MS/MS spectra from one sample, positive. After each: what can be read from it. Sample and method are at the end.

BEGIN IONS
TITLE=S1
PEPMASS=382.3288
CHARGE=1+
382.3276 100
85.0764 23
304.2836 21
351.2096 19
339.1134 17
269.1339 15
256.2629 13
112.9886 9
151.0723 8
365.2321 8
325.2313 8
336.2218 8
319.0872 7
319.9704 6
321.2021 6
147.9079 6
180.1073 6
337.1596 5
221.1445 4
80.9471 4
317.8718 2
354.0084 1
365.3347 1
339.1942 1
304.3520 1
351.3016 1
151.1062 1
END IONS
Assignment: Tentative composition C21H45NNaO3+. Another ion of the same compound would help confirm this. Elutes at 1098 s.

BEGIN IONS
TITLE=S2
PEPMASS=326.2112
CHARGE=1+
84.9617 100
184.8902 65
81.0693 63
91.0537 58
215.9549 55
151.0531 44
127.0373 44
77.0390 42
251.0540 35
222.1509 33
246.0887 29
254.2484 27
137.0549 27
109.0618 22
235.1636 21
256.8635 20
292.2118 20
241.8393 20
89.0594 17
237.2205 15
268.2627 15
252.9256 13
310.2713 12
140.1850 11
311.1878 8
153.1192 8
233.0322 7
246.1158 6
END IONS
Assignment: Tentative composition C21H28NO2+. Some main peaks are unassigned, so the spectrum may be mixed. Elutes at 1112 s.

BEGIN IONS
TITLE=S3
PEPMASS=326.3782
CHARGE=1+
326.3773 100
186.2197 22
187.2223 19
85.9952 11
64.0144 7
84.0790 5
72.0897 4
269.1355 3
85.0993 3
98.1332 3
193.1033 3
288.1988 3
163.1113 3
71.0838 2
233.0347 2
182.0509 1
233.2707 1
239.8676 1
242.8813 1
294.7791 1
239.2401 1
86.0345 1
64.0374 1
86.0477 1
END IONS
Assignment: Tentative composition C22H48N+. Elutes at 1122 s.

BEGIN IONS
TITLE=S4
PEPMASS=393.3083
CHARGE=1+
335.3033 100 C19H40N2NaO+ loss of C2H2O2
393.3089 96 C21H42N2NaO3+ precursor
126.0524 89 C4H9NNaO2+
290.2455 72 C17H33NNaO+
268.2637 47 C17H34NO+
336.3069 36
291.2485 21
197.2006 20 C12H25N2+
377.3520 12
269.2676 9
337.3069 7 C20H42NaO2+ loss of CN2O
378.3607 6
129.9850 5
361.2333 5
157.1581 4 C10H21O+
304.1671 4
127.0584 4
198.2018 3
153.0535 3
71.0848 3
85.1004 3
123.0643 2
126.0994 2
276.2259 2
362.2213 2
335.3788 2
181.1564 2
178.8642 2
END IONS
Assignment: [M+Na]+ of C21H42N2O3; probably Myristamidopropyl betaine, CCCCCCCCCCCCCC(=O)NCCC[N+](C)(C)CC(=O)[O-] or a near isomer. Likely class: Carboxylic acids and derivatives. Estimated probability 0.71. Elutes at 1125 s.
Structure candidates for C21H42N2O3 [M+Na]+, most likely first: Myristamidopropyl betaine, CCCCCCCCCCCCCC(=O)NCCC[N+](C)(C)CC(=O)[O-], p=71%; other, p=29%

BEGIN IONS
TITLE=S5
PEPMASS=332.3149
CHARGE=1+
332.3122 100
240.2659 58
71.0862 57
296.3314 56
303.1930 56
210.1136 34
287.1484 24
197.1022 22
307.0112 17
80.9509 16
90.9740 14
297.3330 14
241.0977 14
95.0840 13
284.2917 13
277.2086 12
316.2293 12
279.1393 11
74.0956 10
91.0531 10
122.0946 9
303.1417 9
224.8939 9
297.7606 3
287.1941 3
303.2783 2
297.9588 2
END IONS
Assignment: Low-mass fragments fit 74.0956 C4H12N+, 71.0862 C5H11+. Elutes at 1138 s.

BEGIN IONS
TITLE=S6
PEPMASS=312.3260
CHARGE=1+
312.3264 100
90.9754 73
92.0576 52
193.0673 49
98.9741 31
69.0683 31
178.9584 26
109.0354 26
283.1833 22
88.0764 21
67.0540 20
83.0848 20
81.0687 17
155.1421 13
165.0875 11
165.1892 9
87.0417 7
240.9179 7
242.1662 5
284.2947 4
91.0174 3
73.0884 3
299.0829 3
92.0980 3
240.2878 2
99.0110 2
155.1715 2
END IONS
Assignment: Tentative composition C20H42NO+. Some main peaks are unassigned, so the spectrum may be mixed. Elutes at 1139 s.

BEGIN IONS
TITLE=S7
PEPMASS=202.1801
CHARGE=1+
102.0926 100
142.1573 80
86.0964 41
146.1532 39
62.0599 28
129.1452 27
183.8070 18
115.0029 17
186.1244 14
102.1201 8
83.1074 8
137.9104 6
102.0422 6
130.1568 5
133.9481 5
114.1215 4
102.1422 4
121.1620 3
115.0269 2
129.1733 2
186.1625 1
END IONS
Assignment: C11H24NO2+; most likely C11H23NO2 as [M+H]+. No structure assigned. Elutes at 1147 s.

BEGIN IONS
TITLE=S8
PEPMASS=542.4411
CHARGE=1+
542.4401 100 C31H60NO6+ precursor
283.2625 84 C18H35O2+
215.1278 28 C11H19O4+
284.2680 16
199.1722 15
106.0376 9
311.1226 8
104.1072 7 C5H14NO+
184.0711 6
345.1823 5
340.9288 5
90.9754 5
269.2668 5
187.1342 4
215.0667 4
317.1696 3
194.9355 3
359.0331 3
200.9511 3
216.1293 3
223.2426 2
507.3437 2
512.3706 2
382.2915 2
390.9243 2
524.3093 2
285.2693 2
333.1830 2
END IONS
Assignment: Tentative composition C31H60NO6+. Estimated probability 0.60. Elutes at 1158 s.

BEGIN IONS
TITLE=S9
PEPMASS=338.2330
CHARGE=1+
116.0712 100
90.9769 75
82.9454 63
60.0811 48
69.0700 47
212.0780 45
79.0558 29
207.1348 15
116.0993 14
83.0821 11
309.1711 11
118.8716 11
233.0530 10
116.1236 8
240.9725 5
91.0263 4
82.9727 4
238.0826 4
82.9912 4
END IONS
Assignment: Low-mass fragments fit 116.0712 C5H10NO2+, 69.0700 C5H9+, 60.0811 C3H10N+. Elutes at 1166 s.

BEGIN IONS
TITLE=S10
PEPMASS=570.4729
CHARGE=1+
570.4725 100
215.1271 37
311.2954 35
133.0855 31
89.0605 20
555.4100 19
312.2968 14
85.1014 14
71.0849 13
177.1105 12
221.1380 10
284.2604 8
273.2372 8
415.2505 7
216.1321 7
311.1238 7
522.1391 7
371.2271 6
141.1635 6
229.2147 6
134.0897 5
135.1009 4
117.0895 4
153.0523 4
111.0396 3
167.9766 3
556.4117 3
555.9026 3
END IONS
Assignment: Low-mass fragments fit 141.1635 C10H21+, 135.1009 C6H15O3+, 89.0605 C4H9O2+, 85.1014 C6H13+, 71.0849 C5H11+. Often a marker: 89.0605 (polyethylene glycol unit); isomers are possible. Elutes at 1188 s.

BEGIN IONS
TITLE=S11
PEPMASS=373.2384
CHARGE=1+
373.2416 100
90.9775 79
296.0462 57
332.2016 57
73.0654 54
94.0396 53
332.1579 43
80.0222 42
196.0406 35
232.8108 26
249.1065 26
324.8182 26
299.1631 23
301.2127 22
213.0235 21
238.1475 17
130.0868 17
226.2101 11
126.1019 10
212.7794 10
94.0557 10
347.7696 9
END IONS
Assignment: Low-mass fragments fit 130.0868 C6H12NO2+, 126.1019 C6H12N3+, 94.0396 C4H4N3+, 73.0654 C4H9O+. Elutes at 1223 s.

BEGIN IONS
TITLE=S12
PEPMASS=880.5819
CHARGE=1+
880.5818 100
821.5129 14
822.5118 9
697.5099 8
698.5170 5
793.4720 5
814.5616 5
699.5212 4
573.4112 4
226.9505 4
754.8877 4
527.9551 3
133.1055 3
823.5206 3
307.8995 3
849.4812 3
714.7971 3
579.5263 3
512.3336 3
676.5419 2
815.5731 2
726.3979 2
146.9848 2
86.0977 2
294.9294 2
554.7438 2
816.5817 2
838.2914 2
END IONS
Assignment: C50H84NNaO8P+; most likely C50H84NO8P as [M+Na]+. No structure assigned. Elutes at 1237 s.

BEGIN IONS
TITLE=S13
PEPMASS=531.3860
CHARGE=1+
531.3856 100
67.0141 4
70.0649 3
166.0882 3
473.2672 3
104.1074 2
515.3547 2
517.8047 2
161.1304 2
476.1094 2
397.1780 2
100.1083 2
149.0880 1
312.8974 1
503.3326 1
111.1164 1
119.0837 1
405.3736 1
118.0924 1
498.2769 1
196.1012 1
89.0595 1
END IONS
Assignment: Low-mass fragments fit 111.1164 C8H15+, 104.1074 C5H14NO+, 89.0595 C4H9O2+, 70.0649 C4H8N+. Often a marker: 104.1074 (choline), 89.0595 (polyethylene glycol unit), 70.0649 (proline immonium); isomers are possible. Elutes at 1245 s.

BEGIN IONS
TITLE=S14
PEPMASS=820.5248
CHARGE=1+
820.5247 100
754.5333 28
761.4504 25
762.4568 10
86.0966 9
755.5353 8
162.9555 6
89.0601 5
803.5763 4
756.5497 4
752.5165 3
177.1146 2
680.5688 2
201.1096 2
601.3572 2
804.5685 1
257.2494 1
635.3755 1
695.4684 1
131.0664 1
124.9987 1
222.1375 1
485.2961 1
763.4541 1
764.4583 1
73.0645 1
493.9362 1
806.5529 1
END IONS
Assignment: Mass differences fit C3H9N to 761.4504. Low-mass fragments fit 89.0601 C4H9O2+, 86.0966 C5H12N+. Often a marker: 89.0601 (polyethylene glycol unit), 86.0966 (leucine or isoleucine immonium); isomers are possible. Elutes at 1253 s.

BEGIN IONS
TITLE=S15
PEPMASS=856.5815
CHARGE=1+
856.5802 100 C48H84NNaO8P+ precursor
797.5061 12 C45H75NaO8P+ loss of C3H9N
184.0728 12
673.5162 12
86.0967 8 C5H12N+
798.5084 6 C44H74NNaO8P+ loss of C4H10
788.5546 6
305.9776 4 C10H6NNaO7P+
146.9810 4 C2H5NaO4P+
227.2013 4 C14H27O2+
288.9161 4
570.8237 3
191.1026 3
674.5134 3
663.4619 3
248.9048 3
804.5513 3
602.2497 3
800.5168 2 C44H76NNaO8P+ loss of C4H8
149.0565 2 C7H10NaO2+
799.5061 2
257.1071 2
788.5106 2
833.5763 2
413.1761 2
580.5165 2
806.5541 2
690.2744 2
END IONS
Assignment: Tentative composition C48H84NNaO8P+. Likely class: Glycerophospholipids. Estimated probability 0.76. Elutes at 1258 s.

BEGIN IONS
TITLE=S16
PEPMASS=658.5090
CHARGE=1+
89.0601 100 C4H9O2+
658.5128 81 C33H72NO11+ precursor
641.4820 60 C33H69O11+ loss of NH3
459.2741 39
133.0856 35 C6H13O3+
99.1165 29 C7H15+
177.1148 28 C11H15NO+•
460.2762 27 C19H42NO11+
71.0849 26 C5H11+
374.8600 21
135.0906 20
624.9471 18
643.4912 18
197.0409 17
454.1791 15
113.1313 14
309.2719 13
157.1218 12 C9H17O2+
265.1624 12
246.9426 11
467.4029 11
522.8368 10
629.8883 10
134.0895 10
271.2601 9
422.9435 9
561.3594 9
272.2723 9
END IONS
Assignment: Tentative composition C33H72NO11+. Likely class: Organooxygen compounds. Estimated probability 0.76. Elutes at 1259 s.

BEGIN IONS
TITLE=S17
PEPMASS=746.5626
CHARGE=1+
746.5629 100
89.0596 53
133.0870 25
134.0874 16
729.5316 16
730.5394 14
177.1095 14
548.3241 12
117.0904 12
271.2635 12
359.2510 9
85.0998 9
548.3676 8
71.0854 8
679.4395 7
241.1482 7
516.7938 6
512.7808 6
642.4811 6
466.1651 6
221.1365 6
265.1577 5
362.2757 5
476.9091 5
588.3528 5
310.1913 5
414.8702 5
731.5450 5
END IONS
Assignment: Tentative composition C37H80NO13+. Elutes at 1278 s.

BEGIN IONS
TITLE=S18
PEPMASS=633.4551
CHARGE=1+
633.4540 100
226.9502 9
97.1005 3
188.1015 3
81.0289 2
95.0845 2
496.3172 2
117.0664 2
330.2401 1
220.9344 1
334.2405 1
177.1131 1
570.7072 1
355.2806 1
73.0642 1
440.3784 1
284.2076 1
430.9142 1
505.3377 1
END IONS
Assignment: Tentative composition C32H66NaO10+. Another ion of the same compound would help confirm this. Elutes at 1302 s.

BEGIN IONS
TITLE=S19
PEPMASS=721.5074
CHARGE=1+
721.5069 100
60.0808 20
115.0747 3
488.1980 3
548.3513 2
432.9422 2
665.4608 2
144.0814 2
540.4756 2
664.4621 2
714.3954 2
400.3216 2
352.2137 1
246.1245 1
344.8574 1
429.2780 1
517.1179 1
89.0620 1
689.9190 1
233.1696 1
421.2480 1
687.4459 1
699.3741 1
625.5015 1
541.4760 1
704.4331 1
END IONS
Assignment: Low-mass fragments fit 144.0814 C10H10N+, 60.0808 C3H10N+. Elutes at 1304 s.

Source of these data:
Sample origin: Homo sapiens
Instrument: 6540 Q-TOF LC/MS
Preparation in this study: Intracellular metabolites extracted with cold acetonitrile/water and methanol:ACN:water; HSS T3 C18 reversed-phase UPLC, Agilent 6540 Q-TOF, positive mode, data-dependent MS/MS.
Material: MAIT cells (CD161+ TCR Va7.2+), intracellular extract
Time: 16 h
Treatment: anti-CD3/CD28 antibodies
Project: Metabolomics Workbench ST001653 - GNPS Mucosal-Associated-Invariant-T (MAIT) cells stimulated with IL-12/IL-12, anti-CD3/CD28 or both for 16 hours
